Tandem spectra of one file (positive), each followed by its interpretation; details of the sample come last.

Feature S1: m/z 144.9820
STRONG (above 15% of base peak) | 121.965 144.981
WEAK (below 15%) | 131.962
Likely inorganic or metal-containing ion. tR 9.8 min.

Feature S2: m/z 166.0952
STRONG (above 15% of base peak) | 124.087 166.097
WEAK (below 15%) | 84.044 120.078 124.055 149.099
Likely formula C8H11N3O ([M+H]+, ion C8H12N3O+). tR 9.5 min.
Structure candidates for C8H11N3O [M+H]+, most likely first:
8% CC(=O)Nc1ccc(C)c(N)n1 (in silico)
4% CC(=O)Nc1cc(C)cc(N)n1 (in silico)
3% CC(=O)Nc1nc(N)ccc1C (in silico)
85% not listed
Peak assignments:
166.097 C8H12N3O+ (precursor)
124.087 C6H10N3+
84.044 C4H6NO+

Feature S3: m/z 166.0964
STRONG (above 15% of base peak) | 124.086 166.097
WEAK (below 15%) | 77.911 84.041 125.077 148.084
Likely formula C8H11N3O ([M+H]+, ion C8H12N3O+). A better scan would help confirm this. tR 9.3 min.
Structure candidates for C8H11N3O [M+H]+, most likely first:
6% N-(2,5-dimethylpyrimidin-4-yl)acetamide, CC(=O)Nc1nc(C)ncc1C (in silico)
5% N-(2,6-dimethylpyrimidin-4-yl)acetamide, CC(=O)Nc1cc(C)nc(C)n1 (in silico)
5% N-(4,6-dimethylpyrimidin-2-yl)acetamide, CC(=O)Nc1nc(C)cc(C)n1
84% not listed
Peak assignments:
166.097 C8H12N3O+ (precursor)
124.086 C6H10N3+

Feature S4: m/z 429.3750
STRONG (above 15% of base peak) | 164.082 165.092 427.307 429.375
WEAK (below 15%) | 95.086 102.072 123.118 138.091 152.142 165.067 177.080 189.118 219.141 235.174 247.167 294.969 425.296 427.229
Ion formula C29H49O2+; adduct and structure open. A better scan would help confirm this. tR 9.7 min.

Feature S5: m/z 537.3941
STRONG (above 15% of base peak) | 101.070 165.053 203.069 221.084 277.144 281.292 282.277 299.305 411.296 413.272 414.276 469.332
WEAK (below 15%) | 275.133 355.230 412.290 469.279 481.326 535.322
Losses from the precursor: C5H8 to 469.332. Fragments with one fitting formula: 101.070 C4H9N2O+. tR 9.3 min.

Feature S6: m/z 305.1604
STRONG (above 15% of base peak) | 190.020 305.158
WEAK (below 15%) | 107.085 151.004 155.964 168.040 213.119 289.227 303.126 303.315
Fragments with one fitting formula: 168.040 C6H6N3O3+, 107.085 C8H11+. tR 10.0 min.

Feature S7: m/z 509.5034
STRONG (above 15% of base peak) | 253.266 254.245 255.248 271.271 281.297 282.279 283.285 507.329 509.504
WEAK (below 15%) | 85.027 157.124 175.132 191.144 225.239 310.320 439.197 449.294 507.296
Tentative composition C32H65N2O2+. tR 9.7 min.

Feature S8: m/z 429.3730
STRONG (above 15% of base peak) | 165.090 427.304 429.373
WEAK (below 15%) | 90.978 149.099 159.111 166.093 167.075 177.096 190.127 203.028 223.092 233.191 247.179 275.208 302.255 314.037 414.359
Ion formula C29H49O2+; adduct and structure open. A better scan would help confirm this. tR 9.7 min.

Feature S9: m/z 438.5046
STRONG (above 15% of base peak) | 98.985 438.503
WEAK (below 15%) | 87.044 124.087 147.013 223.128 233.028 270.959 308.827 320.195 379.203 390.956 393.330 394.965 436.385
Likely inorganic or metal-containing ion. A better scan would help confirm this. tR 10.1 min.

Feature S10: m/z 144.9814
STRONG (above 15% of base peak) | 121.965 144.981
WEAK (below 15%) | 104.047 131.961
Likely inorganic or metal-containing ion. tR 9.3 min.

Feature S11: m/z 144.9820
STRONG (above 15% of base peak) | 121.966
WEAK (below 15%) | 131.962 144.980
Likely inorganic or metal-containing ion. tR 9.3 min.

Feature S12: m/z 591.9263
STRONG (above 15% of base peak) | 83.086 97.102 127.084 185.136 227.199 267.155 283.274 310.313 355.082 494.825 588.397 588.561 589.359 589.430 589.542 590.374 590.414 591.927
Fragments with one fitting formula: 97.102 C7H13+, 83.086 C6H11+. tR 9.5 min.

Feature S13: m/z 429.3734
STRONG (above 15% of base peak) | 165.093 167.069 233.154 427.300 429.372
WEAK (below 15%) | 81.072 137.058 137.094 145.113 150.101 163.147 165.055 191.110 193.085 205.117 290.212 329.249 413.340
Tentative composition C29H49O2+. Much of the strong signal is not assigned to this ion. tR 9.2 min.

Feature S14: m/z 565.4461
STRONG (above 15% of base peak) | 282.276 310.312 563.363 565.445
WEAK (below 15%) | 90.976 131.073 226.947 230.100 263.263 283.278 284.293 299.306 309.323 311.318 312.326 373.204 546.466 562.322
Tentative composition C32H62NaO6+. Another ion of the same compound would help confirm this. tR 9.7 min.

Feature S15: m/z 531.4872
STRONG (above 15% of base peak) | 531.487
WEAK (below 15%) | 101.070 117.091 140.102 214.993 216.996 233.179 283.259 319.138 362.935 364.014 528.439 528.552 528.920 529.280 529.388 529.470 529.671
Tentative composition C32H64N2NaO2+. Another ion of the same compound would help confirm this. tR 9.7 min.

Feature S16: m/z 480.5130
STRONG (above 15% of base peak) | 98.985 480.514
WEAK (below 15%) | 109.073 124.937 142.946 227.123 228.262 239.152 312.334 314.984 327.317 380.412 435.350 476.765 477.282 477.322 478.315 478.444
Tentative composition C32H66NO+. A better scan would help confirm this. tR 9.5 min.

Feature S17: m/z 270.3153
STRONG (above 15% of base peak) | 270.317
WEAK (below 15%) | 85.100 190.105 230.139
Ion formula C18H40N+; adduct and structure open. tR 9.3 min.

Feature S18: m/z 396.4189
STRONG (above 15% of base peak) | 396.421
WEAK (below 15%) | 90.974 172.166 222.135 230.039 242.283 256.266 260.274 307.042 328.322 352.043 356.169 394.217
Tentative composition C26H54NO+. tR 9.4 min.

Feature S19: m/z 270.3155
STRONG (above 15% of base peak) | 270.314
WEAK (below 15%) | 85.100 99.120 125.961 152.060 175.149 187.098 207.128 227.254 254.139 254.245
Ion formula C18H40N+; adduct and structure open. tR 9.3 min.

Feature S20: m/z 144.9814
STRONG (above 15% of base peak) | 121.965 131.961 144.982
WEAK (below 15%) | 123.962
Likely inorganic or metal-containing ion. tR 9.3 min.

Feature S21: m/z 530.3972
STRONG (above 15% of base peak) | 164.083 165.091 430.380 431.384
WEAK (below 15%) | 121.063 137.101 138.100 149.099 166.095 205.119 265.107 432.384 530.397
Tentative composition C34H53NNaO2+. Another ion of the same compound would help confirm this. tR 9.2 min.
Peak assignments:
530.397 C34H53NNaO2+ (precursor)
432.384 C28H50NO2+
430.380 C29H50O2+•
265.107 C15H16NNaO2+•
205.119 C11H18NaO2+
165.091 C10H13O2+
164.083 C10H12O2+•

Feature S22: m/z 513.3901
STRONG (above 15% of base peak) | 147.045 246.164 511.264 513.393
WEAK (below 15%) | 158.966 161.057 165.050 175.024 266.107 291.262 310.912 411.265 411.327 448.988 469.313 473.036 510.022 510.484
Tentative composition C33H53O4+. A better scan would help confirm this. tR 10.1 min.

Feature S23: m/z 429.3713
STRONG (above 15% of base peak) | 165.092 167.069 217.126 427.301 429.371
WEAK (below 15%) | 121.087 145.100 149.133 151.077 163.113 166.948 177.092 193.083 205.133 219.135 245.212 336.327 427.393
Tentative composition C29H49O2+. tR 9.3 min.

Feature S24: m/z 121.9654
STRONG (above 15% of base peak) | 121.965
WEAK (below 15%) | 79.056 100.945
Likely inorganic or metal-containing ion. A better scan would help confirm this. tR 10.1 min.

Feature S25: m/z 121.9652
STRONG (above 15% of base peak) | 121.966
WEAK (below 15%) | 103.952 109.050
Likely inorganic or metal-containing ion. A better scan would help confirm this. tR 9.6 min.

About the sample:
Species: Homo sapiens
MS platform: maXis impact HD
Sample: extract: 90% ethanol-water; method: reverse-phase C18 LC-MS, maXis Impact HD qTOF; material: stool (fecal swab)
Project: American Gut Phase 1 - Metabolomics
Accession: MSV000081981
